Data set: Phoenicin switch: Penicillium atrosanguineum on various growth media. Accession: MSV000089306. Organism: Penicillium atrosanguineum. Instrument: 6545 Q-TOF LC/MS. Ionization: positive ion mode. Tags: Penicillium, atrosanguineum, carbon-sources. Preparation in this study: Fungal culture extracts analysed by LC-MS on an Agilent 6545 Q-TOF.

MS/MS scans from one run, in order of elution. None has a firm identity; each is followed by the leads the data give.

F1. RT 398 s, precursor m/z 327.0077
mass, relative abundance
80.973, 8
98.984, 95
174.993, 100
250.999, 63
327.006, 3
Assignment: Best ion formula, uncertain: C9H19Cl3O4P+.

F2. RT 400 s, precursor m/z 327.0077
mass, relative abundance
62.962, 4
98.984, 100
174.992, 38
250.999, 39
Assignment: Best ion formula, uncertain: C9H19Cl3O4P+. Confidence 0.80.
Possible structures for C9H18Cl3O4P [M+H]+ (probability): Tris(2-chloropropyl) phosphate, CC(Cl)COP(=O)(OCC(C)Cl)OCC(C)Cl: 0.39 | Tris(1-chloro-2-propyl)phosphate, CC(CCl)OP(=O)(OC(C)CCl)OC(C)CCl: 0.17 | bis(1-chloropropan-2-yl) 2-chloropropyl phosphate, CC(Cl)COP(=O)(OC(C)CCl)OC(C)CCl: 0.06 | 1-chloropropan-2-yl bis(2-chloropropyl) phosphate, CC(Cl)COP(=O)(OCC(C)Cl)OC(C)CCl: 0.04 | Tris(3-chloropropyl) phosphate, O=P(OCCCCl)(OCCCCl)OCCCCl: 0.04 | not listed: 0.30

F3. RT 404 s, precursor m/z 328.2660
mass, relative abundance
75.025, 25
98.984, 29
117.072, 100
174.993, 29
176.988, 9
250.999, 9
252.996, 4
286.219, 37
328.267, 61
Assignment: Tentative formulas, best first: C19H38NOS+ (39% of fragment height). Neutral losses: C3H6 to 286.219.

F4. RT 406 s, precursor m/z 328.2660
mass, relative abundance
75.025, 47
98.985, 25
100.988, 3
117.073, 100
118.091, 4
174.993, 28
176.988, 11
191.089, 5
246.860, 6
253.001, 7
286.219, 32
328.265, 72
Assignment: Tentative formulas, best first: C19H38NOS+ (46% of fragment height). Neutral losses: C3H6 to 286.219.

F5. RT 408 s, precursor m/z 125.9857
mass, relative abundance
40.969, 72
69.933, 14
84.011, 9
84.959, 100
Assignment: Reads as inorganic or metal-containing ion. A better scan would help confirm this. Confidence 0.60.

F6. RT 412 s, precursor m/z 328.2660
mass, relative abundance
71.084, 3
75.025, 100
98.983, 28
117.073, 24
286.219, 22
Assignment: Tentative formulas, best first: C19H38NOS+ (73% of fragment height). Neutral losses: C3H6 to 286.219.

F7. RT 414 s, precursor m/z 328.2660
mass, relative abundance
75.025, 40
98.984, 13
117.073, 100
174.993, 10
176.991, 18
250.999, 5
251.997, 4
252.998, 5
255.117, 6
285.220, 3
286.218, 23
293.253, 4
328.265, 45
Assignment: Tentative formulas, best first: C19H38NOS+ (41% of fragment height).

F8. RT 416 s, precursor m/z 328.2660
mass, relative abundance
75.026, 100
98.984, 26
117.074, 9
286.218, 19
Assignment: Tentative formulas, best first: C19H38NOS+ (66% of fragment height). Neutral losses: C3H6 to 286.218.

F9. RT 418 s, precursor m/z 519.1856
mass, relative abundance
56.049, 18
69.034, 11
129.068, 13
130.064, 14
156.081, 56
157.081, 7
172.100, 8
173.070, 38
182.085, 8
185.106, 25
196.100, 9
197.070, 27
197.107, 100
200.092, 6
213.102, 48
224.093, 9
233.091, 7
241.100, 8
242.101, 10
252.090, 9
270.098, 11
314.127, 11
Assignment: Probably not a sample metabolite as such: calcium adduct ion, CaC17H39N2O11S+. Confidence 0.55.

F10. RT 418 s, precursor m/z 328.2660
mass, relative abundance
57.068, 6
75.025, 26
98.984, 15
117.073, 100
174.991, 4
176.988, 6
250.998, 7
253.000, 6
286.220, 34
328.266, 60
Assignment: Tentative formulas, best first: C19H38NOS+ (51% of fragment height). Neutral losses: C3H6 to 286.220.

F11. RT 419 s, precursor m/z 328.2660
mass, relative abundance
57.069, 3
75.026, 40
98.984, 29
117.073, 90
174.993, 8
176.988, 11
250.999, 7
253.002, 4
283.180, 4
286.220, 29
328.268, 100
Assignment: Tentative formulas, best first: C19H38NOS+ (47% of fragment height). Neutral losses: C3H6 to 286.220.

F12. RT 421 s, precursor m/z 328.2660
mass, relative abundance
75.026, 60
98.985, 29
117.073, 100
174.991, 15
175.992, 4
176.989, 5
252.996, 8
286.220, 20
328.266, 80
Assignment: Tentative formulas, best first: C19H38NOS+ (55% of fragment height). Neutral losses: C3H6 to 286.220.

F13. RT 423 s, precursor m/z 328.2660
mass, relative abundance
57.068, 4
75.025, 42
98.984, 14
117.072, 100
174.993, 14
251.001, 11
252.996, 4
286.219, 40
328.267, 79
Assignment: Tentative formulas, best first: C19H38NOS+ (59% of fragment height). Neutral losses: C3H6 to 286.219.

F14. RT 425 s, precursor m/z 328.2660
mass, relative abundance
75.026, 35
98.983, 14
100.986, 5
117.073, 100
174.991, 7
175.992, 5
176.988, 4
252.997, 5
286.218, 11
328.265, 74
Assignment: Tentative formulas, best first: C19H38NOS+ (58% of fragment height). Neutral losses: C3H6 to 286.218.

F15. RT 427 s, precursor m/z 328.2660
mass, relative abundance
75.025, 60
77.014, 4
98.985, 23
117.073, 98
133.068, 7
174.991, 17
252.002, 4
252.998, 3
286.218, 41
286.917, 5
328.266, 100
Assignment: Tentative formulas, best first: C19H38NOS+ (61% of fragment height). Neutral losses: C3H6 to 286.218.
